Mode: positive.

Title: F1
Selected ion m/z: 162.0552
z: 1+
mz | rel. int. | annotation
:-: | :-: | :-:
84.9600 | 0.23 | 
102.9705 | 0.06 | 
105.0337 | 1.00 | C7H5O+
106.0371 | 0.04 | 
113.9639 | 0.04 | 
116.9661 | 0.05 | 
116.9722 | 0.06 | 
117.9800 | 0.09 | 
118.0653 | 0.09 | C8H8N+
134.0602 | 0.06 | C8H8NO+
139.9823 | 0.15 | 
162.0553 | 0.24 | C9H8NO2+ precursor
Result: Ion formula probably C9H8NO2+. Estimated probability 0.90. RT 8.2 min.
Structure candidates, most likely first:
- Hippuric acid, O=C(O)CNC(=O)c1ccccc1 as [M+H-H2O]+: 0.30
- 2-phenyloxazol-5(4H)-one, O=C1CN=C(c2ccccc2)O1 as [M+H]+: 0.03
- none of these: 0.67

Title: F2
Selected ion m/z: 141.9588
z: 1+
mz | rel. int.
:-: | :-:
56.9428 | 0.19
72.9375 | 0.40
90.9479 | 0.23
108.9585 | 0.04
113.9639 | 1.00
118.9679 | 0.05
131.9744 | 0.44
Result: Likely inorganic or metal-containing ion. Estimated probability 0.80. RT 8.2 min.

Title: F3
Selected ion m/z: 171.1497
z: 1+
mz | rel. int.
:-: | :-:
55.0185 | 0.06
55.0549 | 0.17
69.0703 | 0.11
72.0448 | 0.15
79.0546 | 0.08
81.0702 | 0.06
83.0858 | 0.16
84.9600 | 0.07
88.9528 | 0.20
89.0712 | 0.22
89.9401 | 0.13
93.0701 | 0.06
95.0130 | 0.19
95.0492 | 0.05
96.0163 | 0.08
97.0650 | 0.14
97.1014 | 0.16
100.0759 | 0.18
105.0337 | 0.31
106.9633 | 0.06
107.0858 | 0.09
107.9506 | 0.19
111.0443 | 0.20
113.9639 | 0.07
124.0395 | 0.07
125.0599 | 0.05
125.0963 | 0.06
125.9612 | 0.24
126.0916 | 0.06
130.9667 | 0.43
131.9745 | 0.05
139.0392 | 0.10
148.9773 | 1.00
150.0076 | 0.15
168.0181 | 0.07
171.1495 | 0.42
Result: Ion formula probably C9H19N2O+. A better scan would help confirm this. Some main peaks are unassigned, so the spectrum may be mixed. RT 8.2 min.

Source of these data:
Source: Homo sapiens
Instrument: Q Exactive
Sample: extract: methanol; clinical group: healthy; material: urine; method: C18 positive ESI, Q Exactive
Title: Amerindians UrbanizationGradient
Tags: feces, urine, skin, urban
